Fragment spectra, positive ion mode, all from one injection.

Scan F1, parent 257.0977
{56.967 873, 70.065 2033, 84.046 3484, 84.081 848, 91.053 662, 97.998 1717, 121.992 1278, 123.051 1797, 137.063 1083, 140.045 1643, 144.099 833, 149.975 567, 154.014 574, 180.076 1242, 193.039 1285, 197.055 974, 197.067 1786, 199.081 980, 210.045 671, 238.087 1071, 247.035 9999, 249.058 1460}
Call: Formula: undetermined. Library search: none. Eluted at 319 s.

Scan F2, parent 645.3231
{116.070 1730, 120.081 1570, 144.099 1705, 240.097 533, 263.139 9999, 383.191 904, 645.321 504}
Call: Fragments with one fitting formula: 120.081 C8H10N+, 116.070 C5H10NO2+. Commonly read as 120.081 (phenylalanine immonium), though other structures fit. Formula: undetermined. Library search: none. Eluted at 319 s.

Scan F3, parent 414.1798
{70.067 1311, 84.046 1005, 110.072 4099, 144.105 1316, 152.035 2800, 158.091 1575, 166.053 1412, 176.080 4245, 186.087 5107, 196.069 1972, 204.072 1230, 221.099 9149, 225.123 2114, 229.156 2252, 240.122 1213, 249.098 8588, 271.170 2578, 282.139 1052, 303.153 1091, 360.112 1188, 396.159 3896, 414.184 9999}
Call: Losses from the precursor: C5H8O4 to 282.139. Formula: undetermined. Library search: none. Eluted at 319 s.

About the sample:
Source given for the study: vinegar
Acquired on: Agilent 5977B,  TripleTOF5600
Run details: material: commercial vinegar
Data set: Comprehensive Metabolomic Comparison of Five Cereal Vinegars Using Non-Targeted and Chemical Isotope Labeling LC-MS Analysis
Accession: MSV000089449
